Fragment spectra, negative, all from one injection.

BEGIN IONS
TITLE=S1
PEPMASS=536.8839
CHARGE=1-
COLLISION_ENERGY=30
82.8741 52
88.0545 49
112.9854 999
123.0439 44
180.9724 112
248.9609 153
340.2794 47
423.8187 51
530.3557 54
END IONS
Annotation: Reads as inorganic or metal-containing ion. RT = 345 s

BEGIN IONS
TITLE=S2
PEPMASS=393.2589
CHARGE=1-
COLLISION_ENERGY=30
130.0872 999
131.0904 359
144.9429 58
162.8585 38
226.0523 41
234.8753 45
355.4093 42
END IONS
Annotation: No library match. Tentative formulas, best first: C22H37N2O2S-, score 0.23. RT = 346 s

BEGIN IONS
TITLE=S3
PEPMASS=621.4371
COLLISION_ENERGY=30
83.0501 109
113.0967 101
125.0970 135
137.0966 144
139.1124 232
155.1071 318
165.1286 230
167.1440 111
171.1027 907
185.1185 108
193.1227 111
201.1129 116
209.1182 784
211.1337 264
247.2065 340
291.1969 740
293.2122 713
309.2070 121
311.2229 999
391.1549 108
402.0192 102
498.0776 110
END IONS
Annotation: Tentative composition C36H61O8-. This scan alone may not settle the call. RT = 346 s.
Possible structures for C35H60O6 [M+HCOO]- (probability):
  13% Daucosterol, CCC(CCC(C)C1CCC2C3CC=C4CC(OC5OC(CO)C(O)C(O)C5O)CCC4(C)C3CCC12C)C(C)C
  87% something else
Annotated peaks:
  311.2229 C18H31O4-
  309.2070 C18H29O4-
  293.2122 C18H29O3-
  291.1969 C18H27O3-
  247.2065 C17H27O-
  211.1337 C12H19O3-
  209.1182 C12H17O3-
  201.1129 C10H17O4-
  193.1227 C12H17O2-
  185.1185 C10H17O3-
  171.1027 C9H15O3-
  167.1440 C11H19O-
  165.1286 C11H17O-
  155.1071 C9H15O2-
  139.1124 C9H15O-
  137.0966 C9H13O-
  125.0970 C8H13O-
  113.0967 C7H13O-
  83.0501 C5H7O-

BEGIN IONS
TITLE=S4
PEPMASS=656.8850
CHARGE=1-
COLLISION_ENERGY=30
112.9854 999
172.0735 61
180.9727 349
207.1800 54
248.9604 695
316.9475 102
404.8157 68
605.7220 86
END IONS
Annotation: Reads as inorganic or metal-containing ion. RT = 346 s

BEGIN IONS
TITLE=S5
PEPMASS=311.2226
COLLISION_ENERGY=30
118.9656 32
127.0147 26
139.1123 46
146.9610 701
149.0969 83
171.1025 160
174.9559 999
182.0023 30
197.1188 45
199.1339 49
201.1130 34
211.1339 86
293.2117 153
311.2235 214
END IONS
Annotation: Tentative composition C18H31O4-. Much of the strong signal is not assigned to this ion. RT = 347 s

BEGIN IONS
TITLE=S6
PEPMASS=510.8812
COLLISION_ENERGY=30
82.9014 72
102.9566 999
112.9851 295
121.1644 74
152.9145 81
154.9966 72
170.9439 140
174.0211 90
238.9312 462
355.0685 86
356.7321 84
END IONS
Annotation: Reads as inorganic or metal-containing ion. RT = 347 s

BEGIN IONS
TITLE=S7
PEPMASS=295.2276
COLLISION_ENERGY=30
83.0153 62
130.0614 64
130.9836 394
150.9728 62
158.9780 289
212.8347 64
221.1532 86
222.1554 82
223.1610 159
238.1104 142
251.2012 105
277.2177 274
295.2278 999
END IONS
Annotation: Composition C18H31O3-; not identified further. RT = 347 s

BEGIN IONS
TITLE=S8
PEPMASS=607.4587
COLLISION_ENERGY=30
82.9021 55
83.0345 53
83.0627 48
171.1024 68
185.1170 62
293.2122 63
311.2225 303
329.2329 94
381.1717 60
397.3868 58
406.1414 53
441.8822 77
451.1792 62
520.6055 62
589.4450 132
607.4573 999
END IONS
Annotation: Tentative composition C36H63O7-. RT = 347 s.
Possible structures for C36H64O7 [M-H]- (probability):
  5% CCCCCCCCCCC(O)C1CCC(C2CCC(C(O)CCCC(O)CCCCCCCC3=CC(C)OC3=O)O2)O1
  4% goniothalamicin formal, CCCCCCCCCCCCCCC(O)C1CCC(C2CCC(CCCCCC(O)CC3=CC(C)OC3=O)OCO2)O1
  3% arianacin formal, CCCCCCCCCCCCC(O)C1CCC(C2CCC(CCCCCCCC(O)CC3=CC(C)OC3=O)OCO2)O1
  88% something else
Annotated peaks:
  607.4573 C36H63O7- (precursor)
  589.4450 C36H61O6- (loss of H2O)
  329.2329 C18H33O5-
  311.2225 C18H31O4-
  293.2122 C18H29O3-
  171.1024 C9H15O3-

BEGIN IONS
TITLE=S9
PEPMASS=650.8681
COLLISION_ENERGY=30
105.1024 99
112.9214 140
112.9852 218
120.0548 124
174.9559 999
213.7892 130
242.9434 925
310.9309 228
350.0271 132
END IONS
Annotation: Reads as inorganic or metal-containing ion. This scan alone may not settle the call. RT = 347 s

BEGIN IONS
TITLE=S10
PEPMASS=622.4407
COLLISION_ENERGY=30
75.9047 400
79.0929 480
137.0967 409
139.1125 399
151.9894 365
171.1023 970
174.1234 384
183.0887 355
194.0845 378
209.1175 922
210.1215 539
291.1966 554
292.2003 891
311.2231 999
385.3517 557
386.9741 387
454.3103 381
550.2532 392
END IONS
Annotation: Tentative composition C36H61O8-. What was isolated is the M+1 isotope of that ion. RT = 347 s

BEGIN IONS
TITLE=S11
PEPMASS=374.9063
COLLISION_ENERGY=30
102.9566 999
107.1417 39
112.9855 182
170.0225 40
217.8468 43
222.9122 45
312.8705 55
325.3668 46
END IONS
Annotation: Reads as inorganic or metal-containing ion. The spectrum may be mixed. RT = 347 s

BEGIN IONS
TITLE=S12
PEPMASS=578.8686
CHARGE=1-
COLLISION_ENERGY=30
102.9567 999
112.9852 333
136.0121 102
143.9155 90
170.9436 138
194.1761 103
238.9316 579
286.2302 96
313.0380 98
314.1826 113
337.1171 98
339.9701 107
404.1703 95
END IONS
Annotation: Reads as inorganic or metal-containing ion. RT = 347 s

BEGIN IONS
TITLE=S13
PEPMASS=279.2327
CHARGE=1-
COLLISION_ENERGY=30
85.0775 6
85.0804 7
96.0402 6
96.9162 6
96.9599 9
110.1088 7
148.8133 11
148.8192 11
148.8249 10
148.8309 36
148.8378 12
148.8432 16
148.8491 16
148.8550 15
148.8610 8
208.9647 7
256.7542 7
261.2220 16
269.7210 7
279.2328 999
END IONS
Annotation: Composition C18H31O2-; not identified further. This scan alone may not settle the call. RT = 347 s

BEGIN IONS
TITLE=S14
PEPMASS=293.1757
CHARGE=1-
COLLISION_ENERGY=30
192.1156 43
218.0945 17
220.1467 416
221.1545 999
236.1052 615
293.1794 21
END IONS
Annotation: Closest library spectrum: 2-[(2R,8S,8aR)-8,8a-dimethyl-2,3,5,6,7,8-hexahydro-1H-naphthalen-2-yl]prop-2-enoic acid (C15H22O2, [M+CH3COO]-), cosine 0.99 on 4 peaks; too weak to name it. Tentative formulas, best first: C17H25O4-, score 0.89. RT = 348 s

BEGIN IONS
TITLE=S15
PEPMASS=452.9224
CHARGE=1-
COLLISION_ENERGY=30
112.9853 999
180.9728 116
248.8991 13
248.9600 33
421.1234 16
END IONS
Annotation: Reads as inorganic or metal-containing ion. RT = 348 s

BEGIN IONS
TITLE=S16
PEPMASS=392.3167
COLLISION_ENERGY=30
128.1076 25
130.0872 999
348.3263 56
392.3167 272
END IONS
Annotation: Probably FA 18:2 amide of leucine, C24H43NO3, as [M-H]-. The spectrum may be mixed. RT = 348 s.
Annotated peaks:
  392.3167 C24H42NO3- (precursor)
  348.3263 C23H42NO- (loss of CO2)
  130.0872 C6H12NO2-

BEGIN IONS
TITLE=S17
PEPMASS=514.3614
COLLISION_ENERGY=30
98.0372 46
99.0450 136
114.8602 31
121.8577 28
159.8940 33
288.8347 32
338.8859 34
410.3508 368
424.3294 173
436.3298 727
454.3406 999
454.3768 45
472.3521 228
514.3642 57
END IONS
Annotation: Tentative composition C32H49O5-. What was isolated is the M+1 isotope of that ion. RT = 348 s

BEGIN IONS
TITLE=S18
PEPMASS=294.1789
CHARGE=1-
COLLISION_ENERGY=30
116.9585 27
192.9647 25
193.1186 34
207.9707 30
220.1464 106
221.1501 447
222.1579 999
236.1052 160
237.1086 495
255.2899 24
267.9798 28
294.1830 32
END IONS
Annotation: Composition C17H25O4-; not identified further. What was isolated is the M+1 isotope of that ion. RT = 348 s

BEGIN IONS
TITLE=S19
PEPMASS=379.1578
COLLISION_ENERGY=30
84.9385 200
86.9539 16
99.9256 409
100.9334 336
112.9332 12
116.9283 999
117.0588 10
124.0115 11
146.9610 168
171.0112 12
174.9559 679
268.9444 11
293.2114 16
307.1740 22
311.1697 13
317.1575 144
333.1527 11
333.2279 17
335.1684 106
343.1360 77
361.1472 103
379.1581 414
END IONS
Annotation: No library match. Formula: undetermined. Losses from the precursor: H2O to 361.1472, CO2 to 335.1684. RT = 348 s

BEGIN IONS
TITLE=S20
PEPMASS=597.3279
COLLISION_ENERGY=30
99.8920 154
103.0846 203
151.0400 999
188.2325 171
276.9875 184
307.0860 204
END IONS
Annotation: Tentative composition C31H49O11-. This scan alone may not settle the call. RT = 349 s.
Annotated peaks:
  151.0400 C8H7O3-

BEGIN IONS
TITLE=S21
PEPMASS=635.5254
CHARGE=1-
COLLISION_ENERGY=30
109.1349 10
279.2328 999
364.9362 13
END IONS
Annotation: Tentative composition C39H71O6-. RT = 349 s.
Annotated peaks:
  279.2328 C18H31O2-

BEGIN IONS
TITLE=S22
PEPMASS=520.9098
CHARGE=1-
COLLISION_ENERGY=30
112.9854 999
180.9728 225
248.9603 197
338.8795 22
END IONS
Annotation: Reads as inorganic or metal-containing ion. RT = 350 s

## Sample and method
Organism: Helicoverpa armigera
MS platform: Thermo Fusion Tribrid Orbitrap
Study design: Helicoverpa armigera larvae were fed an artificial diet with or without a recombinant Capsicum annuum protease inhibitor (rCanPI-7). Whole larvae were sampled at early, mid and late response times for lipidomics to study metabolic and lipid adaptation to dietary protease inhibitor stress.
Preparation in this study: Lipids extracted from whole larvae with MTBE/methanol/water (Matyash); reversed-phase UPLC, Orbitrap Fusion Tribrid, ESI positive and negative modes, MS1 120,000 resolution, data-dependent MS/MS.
Method: negative mode
Time: late response (48 h)
Material: whole larvae
Treatment: artificial diet (control)
Medium: artificial diet
Dataset: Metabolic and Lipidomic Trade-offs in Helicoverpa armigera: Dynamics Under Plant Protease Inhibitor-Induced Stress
